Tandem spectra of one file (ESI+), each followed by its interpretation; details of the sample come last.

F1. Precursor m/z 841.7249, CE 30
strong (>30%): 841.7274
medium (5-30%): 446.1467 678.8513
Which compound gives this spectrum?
Ion formula C52H98NaO6+; adduct and structure open. This ion alone may not settle the call. RT 21.1 min.

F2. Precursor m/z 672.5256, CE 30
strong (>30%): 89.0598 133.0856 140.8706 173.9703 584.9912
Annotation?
Tentatively CCCCCCCCCCCCCCOCCOCCOCCOCCOCCOCCOCCOCCOCCOCCO or a related isomer (C34H70O11, [M+NH4]+). RT 21.1 min.
Chance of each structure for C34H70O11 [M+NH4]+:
  CCCCCCCCCCCCCCOCCOCCOCCOCCOCCOCCOCCOCCOCCOCCO 0.28
  CCCCCCCCOCCOCCOCCOCCOCCOCCOCCOCCOCCOCCOCCCCCC 0.03
  CCCCCCCOCCOCCOCCOCCOCCOCCOCCOCCOCCOCCOCCCCCCC 0.03
  none of these 0.66
Annotated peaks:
  133.0856 C6H13O3+
  89.0598 C4H9O2+

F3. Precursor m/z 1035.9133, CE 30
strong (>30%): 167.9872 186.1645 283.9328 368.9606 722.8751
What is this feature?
Best ion formula, uncertain: C67H120NO6+. The selected precursor is its M+1 isotope peak. RT 21.1 min.

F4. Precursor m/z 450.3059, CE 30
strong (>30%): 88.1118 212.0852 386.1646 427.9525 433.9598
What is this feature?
Best ion formula, uncertain: C22H44NO8+. This ion alone may not settle the call. Much of the strong signal is not assigned to this ion. RT 21.1 min.

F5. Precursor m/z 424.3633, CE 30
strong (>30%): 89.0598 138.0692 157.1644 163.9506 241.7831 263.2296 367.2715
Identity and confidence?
Ion formula C22H50NO6+; adduct and structure open. A better scan would help confirm this. Much of the strong signal is not assigned to this ion. RT 21.1 min.

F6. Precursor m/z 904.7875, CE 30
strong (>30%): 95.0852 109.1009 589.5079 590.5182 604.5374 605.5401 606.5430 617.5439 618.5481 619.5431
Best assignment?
Low-mass fragments fit 109.1009 C8H13+, 95.0852 C7H11+. No formula scored well. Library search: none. RT 21.1 min.

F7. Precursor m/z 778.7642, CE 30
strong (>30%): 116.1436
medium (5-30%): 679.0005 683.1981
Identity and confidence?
Best ion formula, uncertain: C50H100NO4+. RT 21.1 min.
Annotated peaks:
  116.1436 C7H18N+

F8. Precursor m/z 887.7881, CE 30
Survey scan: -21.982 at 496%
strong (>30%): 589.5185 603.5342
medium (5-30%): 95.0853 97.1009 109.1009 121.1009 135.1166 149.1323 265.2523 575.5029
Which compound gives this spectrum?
Best ion formula, uncertain: C56H104NO6+. RT 21.1 min.

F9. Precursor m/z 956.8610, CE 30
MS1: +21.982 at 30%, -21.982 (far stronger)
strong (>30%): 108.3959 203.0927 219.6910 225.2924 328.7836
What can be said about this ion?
Best ion formula, uncertain: C61H114NO6+. A better scan would help confirm this. Much of the strong signal is not assigned to this ion. RT 21.1 min.

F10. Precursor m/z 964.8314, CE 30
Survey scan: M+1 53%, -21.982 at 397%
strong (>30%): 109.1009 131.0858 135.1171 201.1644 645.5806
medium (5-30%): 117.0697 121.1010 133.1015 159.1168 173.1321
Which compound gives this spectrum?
Best ion formula, uncertain: C62H110NO6+. RT 21.1 min.
Annotated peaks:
  645.5806 C42H77O4+
  173.1321 C13H17+
  159.1168 C12H15+
  135.1171 C10H15+
  133.1015 C10H13+
  131.0858 C10H11+
  121.1010 C9H13+
  117.0697 C9H9+
  109.1009 C8H13+

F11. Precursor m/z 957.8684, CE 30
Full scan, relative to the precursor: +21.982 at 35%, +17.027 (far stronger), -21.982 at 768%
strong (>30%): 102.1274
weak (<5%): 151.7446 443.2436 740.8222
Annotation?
Best ion formula, uncertain: C61H114NO6+. The selected precursor is its M+1 isotope peak. RT 21.1 min.

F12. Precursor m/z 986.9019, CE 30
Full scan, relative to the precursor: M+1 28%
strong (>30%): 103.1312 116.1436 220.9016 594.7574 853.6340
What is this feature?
Best ion formula, uncertain: C63H118NO6+. The selected precursor is its M+2 isotope peak. RT 21.1 min.

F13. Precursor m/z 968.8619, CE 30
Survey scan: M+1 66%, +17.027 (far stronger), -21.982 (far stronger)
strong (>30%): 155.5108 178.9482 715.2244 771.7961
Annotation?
Best ion formula, uncertain: C62H114NO6+. A better scan would help confirm this. Much of the strong signal is not assigned to this ion. RT 21.1 min.

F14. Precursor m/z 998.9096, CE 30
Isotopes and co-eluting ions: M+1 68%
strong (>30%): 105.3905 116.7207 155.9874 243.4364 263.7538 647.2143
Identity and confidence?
Best ion formula, uncertain: C64H120NO6+. A better scan would help confirm this. Much of the strong signal is not assigned to this ion. RT 21.1 min.

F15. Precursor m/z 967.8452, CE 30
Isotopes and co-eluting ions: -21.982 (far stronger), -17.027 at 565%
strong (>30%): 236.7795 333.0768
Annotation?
Best ion formula, uncertain: C61H111N2O6+. This ion alone may not settle the call. RT 21.1 min.

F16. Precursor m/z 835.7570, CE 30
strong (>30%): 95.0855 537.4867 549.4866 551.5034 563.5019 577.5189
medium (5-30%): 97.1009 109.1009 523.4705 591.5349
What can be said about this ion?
Best ion formula, uncertain: C52H100NO6+. RT 21.1 min.

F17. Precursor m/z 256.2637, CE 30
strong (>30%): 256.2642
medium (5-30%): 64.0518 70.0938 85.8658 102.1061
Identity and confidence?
Best ion formula, uncertain: C16H34NO+. May be an in-source fragment. RT 21.1 min.

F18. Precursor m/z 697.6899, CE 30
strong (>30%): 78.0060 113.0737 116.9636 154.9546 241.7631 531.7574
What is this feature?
Likely inorganic or metal-containing ion. RT 21.1 min.

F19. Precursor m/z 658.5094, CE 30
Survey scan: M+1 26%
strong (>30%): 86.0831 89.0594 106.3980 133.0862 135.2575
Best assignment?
Tentatively C13-Alcohol-10-ethoxylate, CCCCCCCCCCCCCOCCOCCOCCOCCOCCOCCOCCOCCOCCOCCO or a related isomer (C33H68O11, [M+NH4]+). RT 21.1 min.
Chance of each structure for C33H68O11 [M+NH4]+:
  C13-Alcohol-10-ethoxylate, CCCCCCCCCCCCCOCCOCCOCCOCCOCCOCCOCCOCCOCCOCCO 0.28
  none of these 0.72
Annotated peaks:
  133.0862 C6H13O3+
  89.0594 C4H9O2+

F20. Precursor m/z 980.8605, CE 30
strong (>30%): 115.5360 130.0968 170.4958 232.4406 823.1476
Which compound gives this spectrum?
Best ion formula, uncertain: C63H114NO6+. A better scan would help confirm this. Much of the strong signal is not assigned to this ion. RT 21.1 min.

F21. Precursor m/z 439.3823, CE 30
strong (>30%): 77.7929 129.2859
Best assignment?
Ion formula C23H52NO6+; adduct and structure open. The selected precursor is its M+1 isotope peak. RT 21.1 min.

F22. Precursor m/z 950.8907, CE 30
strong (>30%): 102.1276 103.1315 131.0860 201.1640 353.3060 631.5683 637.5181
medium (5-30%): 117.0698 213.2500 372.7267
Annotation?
Low-mass fragments fit 117.0698 C9H9+, 102.1276 C6H16N+. No formula scored well. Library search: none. RT 21.1 min.

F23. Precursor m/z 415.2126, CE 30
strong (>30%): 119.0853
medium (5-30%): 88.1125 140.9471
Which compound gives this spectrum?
Best ion formula, uncertain: C24H31O6+. A better scan would help confirm this. RT 21.1 min.
Chance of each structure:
  Schizandrin, COc1cc2c(c(OC)c1OC)-c1c(cc(OC)c(OC)c1OC)CC(C)(O)C(C)C2 as [M+H-H2O]+ 0.18
  Dimethyldibenzylidene sorbitol, Cc1ccc(C2OC3COC(c4ccc(C)c(C)c4)OC3C(C(O)CO)O2)cc1C as [M+H]+ 0.04
  none of these 0.78
Annotated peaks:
  119.0853 C9H11+

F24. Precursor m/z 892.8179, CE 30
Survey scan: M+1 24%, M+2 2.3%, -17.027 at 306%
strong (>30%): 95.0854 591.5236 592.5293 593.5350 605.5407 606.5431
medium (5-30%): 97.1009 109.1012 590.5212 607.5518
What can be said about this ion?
Low-mass fragments fit 109.1012 C8H13+, 97.1009 C7H13+, 95.0854 C7H11+. No formula scored well. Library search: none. RT 21.1 min.

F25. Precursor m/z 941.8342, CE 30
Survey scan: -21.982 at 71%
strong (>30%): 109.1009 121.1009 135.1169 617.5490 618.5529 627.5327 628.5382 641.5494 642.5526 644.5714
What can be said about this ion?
Ion formula C60H110NO6+; adduct and structure open. Class: Glycerolipids. The selected precursor is its M+1 isotope peak. RT 21.1 min.

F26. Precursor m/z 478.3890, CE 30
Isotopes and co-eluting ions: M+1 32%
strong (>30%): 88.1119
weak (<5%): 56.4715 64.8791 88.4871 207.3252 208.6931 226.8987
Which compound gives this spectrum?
Ion formula C29H52NO4+; adduct and structure open. Class: Steroids and steroid derivatives. A better scan would help confirm this. RT 21.1 min.
Annotated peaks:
  88.1119 C5H14N+

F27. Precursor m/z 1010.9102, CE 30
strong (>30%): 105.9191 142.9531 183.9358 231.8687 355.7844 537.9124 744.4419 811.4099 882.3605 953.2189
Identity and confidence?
Best ion formula, uncertain: C65H120NO6+. Much of the strong signal is not assigned to this ion. RT 21.1 min.

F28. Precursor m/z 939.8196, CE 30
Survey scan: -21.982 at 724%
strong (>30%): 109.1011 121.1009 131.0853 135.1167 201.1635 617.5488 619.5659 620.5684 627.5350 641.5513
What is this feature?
Best ion formula, uncertain: C60H108NO6+. RT 21.1 min.

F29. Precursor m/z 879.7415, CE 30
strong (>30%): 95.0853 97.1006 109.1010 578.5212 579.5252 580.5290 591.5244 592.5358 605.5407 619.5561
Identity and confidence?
Best ion formula, uncertain: C55H100NaO6+. A better scan would help confirm this. RT 21.1 min.

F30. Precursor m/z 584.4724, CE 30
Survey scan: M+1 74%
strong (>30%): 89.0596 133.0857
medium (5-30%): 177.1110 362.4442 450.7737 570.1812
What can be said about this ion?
Low-mass fragments fit 133.0857 C6H13O3+, 89.0596 C4H9O2+. No formula scored well. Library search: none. RT 21.1 min.

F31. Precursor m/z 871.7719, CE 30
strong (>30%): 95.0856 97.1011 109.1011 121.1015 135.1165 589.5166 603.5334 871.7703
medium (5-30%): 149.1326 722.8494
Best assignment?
Likely formula C56H102O6 ([M+H]+, ion C56H103O6+). Class: Glycerolipids. RT 21.1 min.
Annotated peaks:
  871.7703 C56H103O6+ precursor
  603.5334 C39H71O4+
  589.5166 C38H69O4+
  149.1326 C11H17+
  135.1165 C10H15+
  121.1015 C9H13+
  109.1011 C8H13+
  97.1011 C7H13+
  95.0856 C7H11+

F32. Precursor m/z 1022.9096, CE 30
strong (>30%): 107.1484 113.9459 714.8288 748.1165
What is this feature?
Best ion formula, uncertain: C64H121NNaO6+. This ion alone may not settle the call. Much of the strong signal is not assigned to this ion. RT 21.1 min.

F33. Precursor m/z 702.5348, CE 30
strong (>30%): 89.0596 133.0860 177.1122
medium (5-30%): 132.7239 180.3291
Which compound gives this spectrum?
Likely formula C35H72O12 ([M+NH4]+, ion C35H76NO12+). Class: Organooxygen compounds. RT 21.1 min.
Chance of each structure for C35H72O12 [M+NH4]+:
  CCCCCCCCCCCCCOCCOCCOCCOCCOCCOCCOCCOCCOCCOCCOCCO 0.49
  CC(C)CCCCCCCCCCOCCOCCOCCOCCOCCOCCOCCOCCOCCOCCOCCO 0.03
  none of these 0.48
Annotated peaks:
  177.1122 C8H17O4+
  133.0860 C6H13O3+
  89.0596 C4H9O2+

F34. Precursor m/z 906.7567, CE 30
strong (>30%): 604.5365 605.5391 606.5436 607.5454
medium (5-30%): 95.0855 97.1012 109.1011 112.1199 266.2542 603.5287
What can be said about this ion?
Low-mass fragments fit 109.1011 C8H13+, 97.1012 C7H13+, 95.0855 C7H11+. No formula scored well. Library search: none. RT 21.1 min.

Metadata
Organism or sample type: Caenorhabditis elegans
Instrument: Thermo Orbitrap ID-X Tribrid
This injection: material: whole worms (day 1 adults); method: positive mode lipidomics, C18; genotype: wild type; time: day 1 adult; medium: NGM plates with OP50, 51 mM NaCl; chromatography: Reversed phase; Thermo Accucore Vanquish C18+ UHPLC (100 x 2.1mm, 1.5um)
Data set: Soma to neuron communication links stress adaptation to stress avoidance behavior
